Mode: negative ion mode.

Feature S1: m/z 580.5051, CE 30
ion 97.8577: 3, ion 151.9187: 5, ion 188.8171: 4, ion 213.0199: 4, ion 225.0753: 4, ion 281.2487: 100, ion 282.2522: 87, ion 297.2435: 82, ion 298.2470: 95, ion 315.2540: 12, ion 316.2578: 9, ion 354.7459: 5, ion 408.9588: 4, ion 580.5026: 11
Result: Ion formula probably C36H67O5-. Class: Fatty Acyls. The selected precursor is its M+1 isotope peak. Confidence 0.90. Elutes at 10.6 min.

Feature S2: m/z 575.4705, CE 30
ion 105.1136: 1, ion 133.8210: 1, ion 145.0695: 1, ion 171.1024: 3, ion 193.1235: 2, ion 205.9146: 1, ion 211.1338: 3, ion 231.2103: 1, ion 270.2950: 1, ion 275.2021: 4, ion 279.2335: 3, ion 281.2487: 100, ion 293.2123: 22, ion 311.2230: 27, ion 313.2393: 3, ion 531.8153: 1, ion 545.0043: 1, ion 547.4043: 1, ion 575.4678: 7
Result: Ion formula probably C36H63O5-. Class: Fatty Acyls. Confidence 0.84. Elutes at 10.6 min.
Peaks: 275.2021 = C18H27O2- | 281.2487 = C18H33O2- | 293.2123 = C18H29O3- | 311.2230 = C18H31O4- | 575.4678 = C36H63O5- (precursor)

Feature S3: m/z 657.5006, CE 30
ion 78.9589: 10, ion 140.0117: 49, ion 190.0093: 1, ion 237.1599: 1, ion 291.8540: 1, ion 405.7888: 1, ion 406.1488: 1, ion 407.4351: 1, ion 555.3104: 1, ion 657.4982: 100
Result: Likely the lipid PE-Cer 34:2;O2 (C36H71N2O6P, [M-H]-). Confidence 0.74. Elutes at 10.6 min.
Peaks: 78.9589 = O3P- | 140.0117 = C2H7NO4P- | 657.4982 = C36H70N2O6P- (precursor)

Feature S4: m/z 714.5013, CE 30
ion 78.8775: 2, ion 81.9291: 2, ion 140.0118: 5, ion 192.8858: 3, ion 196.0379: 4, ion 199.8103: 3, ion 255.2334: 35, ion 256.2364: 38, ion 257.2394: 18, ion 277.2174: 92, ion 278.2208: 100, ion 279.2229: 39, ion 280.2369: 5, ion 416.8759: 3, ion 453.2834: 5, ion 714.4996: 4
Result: Ion formula probably C39H71NO8P-. The selected precursor is its M+2 isotope peak. Confidence 0.82. Elutes at 10.6 min.

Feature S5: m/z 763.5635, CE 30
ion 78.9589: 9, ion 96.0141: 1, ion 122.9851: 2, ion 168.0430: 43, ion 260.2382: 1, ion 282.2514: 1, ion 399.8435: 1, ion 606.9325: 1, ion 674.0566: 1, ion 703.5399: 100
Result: Ion C40H80N2O9P-, likely [M+HCOO]- of C39H79N2O7P; structure open. Confidence 0.90. Elutes at 10.6 min.
Peaks: 78.9589 = O3P- | 168.0430 = C4H11NO4P- | 703.5399 = C38H76N2O7P- (C2H4O2 lost)

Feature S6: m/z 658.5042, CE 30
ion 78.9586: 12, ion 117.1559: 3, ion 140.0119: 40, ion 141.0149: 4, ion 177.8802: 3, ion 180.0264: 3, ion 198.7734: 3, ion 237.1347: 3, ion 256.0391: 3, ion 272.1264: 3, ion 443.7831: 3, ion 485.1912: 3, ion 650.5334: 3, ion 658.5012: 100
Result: Tentatively the lipid PE-Cer 34:2;O2 (C36H71N2O6P, [M-H]-). The selected precursor is its M+1 isotope peak. Confidence 0.68. Elutes at 10.6 min.

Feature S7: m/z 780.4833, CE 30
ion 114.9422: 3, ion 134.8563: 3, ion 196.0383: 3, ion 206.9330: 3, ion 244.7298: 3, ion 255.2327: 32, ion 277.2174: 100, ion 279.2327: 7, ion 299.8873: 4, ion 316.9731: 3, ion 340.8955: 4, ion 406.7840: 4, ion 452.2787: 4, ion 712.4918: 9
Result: Ion formula probably C40H72NNaO10P-. This ion alone may not settle the call. Confidence 0.53. Elutes at 10.6 min.
Peaks: 255.2327 = C16H31O2- | 277.2174 = C18H29O2- | 279.2327 = C18H31O2-

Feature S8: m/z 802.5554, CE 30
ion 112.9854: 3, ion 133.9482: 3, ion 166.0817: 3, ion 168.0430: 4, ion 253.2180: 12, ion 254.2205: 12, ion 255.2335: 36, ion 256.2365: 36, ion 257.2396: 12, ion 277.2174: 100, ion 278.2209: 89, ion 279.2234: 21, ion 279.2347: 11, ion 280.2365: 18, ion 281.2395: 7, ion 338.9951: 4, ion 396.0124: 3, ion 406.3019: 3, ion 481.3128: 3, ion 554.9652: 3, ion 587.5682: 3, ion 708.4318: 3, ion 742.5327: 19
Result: Ion formula probably C43H79NO10P-. The selected precursor is its M+2 isotope peak. Elutes at 10.6 min.

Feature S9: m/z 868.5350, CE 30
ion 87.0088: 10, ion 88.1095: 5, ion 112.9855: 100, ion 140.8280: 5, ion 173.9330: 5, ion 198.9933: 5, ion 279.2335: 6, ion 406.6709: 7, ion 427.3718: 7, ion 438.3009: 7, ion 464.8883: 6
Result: Ion formula probably C46H79NO12P-. A better scan would help confirm this. Some main peaks are unassigned, so the spectrum may be mixed. Elutes at 10.7 min.

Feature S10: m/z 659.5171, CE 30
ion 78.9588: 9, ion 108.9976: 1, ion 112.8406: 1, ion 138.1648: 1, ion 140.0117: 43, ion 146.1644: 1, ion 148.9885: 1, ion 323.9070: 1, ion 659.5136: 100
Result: Ion C36H72N2O6P-, likely [M-H]- of C36H73N2O6P; structure open. Class: Organic phosphoric acids and derivatives. A better scan would help confirm this. Confidence 0.92. Elutes at 10.7 min.
Peaks: 78.9588 = O3P- | 140.0117 = C2H7NO4P- | 659.5136 = C36H72N2O6P- (precursor)

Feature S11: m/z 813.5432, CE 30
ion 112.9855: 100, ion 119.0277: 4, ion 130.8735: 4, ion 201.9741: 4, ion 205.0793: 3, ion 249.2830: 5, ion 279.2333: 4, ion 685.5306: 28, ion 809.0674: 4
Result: Ion formula probably C41H79N2NaO10P-. This ion alone may not settle the call. Confidence 0.64. Elutes at 10.7 min.
Peaks: 112.9855 = C2H2NaO4- | 279.2333 = C18H31O2-

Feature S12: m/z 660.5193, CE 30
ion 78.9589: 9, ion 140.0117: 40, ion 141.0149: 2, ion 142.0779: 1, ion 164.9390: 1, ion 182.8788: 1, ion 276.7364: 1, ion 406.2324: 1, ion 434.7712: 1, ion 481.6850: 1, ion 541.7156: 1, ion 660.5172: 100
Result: Likely the lipid PE-Cer 34:1;O2 (C36H73N2O6P, [M-H]-). The selected precursor is its M+1 isotope peak. Confidence 0.83. Elutes at 10.7 min.

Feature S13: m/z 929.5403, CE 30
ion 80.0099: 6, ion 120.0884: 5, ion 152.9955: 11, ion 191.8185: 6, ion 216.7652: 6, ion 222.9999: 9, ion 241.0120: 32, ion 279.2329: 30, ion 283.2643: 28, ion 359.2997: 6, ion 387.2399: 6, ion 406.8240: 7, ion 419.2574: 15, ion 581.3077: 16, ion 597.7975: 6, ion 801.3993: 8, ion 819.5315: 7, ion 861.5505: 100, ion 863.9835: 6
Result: Tentatively the lipid PI 36:2 (C45H83O13P, [M-H+HCOONa]-). This ion alone may not settle the call. Confidence 0.56. Elutes at 10.7 min.
Peaks: 279.2329 = C18H31O2- | 283.2643 = C18H35O2- | 387.2399 = C20H35O7- | 819.5315 = C46H75O12- (H8NaO3P lost)

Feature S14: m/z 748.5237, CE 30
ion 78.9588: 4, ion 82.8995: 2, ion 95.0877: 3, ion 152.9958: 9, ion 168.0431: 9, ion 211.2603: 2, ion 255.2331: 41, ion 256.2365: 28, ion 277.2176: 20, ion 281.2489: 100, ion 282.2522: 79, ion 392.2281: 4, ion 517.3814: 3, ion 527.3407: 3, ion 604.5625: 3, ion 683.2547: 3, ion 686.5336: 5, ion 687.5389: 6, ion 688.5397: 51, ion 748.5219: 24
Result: Ion formula probably C40H76O10P-. Elutes at 10.7 min.

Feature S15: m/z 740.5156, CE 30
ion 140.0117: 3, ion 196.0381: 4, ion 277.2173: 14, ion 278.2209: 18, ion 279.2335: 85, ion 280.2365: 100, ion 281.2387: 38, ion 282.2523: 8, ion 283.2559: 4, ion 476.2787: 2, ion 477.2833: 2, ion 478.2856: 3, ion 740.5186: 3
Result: Ion formula probably C41H73NO8P-. Class: Glycerophospholipids. The selected precursor is its M+2 isotope peak. Confidence 0.87. Elutes at 10.7 min.

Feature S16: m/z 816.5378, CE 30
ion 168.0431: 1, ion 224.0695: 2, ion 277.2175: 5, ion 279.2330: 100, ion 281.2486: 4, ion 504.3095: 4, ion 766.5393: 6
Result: Ion formula probably C44H80ClNO8P-. Confidence 0.66. Elutes at 10.7 min.
Peaks: 277.2175 = C18H29O2- | 279.2330 = C18H31O2-

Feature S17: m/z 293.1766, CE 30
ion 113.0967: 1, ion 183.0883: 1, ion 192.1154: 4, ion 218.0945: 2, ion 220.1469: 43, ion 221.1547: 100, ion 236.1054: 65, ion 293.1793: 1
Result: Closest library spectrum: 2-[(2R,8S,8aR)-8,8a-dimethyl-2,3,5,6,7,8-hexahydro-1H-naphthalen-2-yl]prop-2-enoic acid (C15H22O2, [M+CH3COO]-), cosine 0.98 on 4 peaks; too weak to name it. Tentative formulas, best first: C17H25O4- (97% of fragment height). Elutes at 10.7 min.

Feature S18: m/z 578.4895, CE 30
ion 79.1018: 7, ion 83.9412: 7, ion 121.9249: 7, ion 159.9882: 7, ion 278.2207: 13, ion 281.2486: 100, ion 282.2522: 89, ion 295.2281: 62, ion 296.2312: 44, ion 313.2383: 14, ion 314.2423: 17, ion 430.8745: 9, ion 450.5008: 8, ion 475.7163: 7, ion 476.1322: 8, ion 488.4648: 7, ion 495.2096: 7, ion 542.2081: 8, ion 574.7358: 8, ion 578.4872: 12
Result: Composition C36H65O5-; not identified further. Class: Fatty Acyls. The selected precursor is its M+1 isotope peak. Confidence 0.96. Elutes at 10.7 min.

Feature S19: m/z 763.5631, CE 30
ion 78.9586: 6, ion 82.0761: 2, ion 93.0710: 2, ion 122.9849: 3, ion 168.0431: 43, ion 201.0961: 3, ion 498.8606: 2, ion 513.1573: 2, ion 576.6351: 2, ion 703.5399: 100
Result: Ion C40H80N2O9P-, likely [M+HCOO]- of C39H79N2O7P; structure open. Confidence 0.90. Elutes at 10.7 min.
Peaks: 78.9586 = O3P- | 168.0431 = C4H11NO4P- | 703.5399 = C38H76N2O7P- (C2H4O2 lost)

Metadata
Organism or sample type: Helicoverpa armigera
Instrument: Thermo Fusion Tribrid Orbitrap
Time: late response (48 h)
Medium: artificial diet
Method: negative mode
Material: whole larvae
Treatment: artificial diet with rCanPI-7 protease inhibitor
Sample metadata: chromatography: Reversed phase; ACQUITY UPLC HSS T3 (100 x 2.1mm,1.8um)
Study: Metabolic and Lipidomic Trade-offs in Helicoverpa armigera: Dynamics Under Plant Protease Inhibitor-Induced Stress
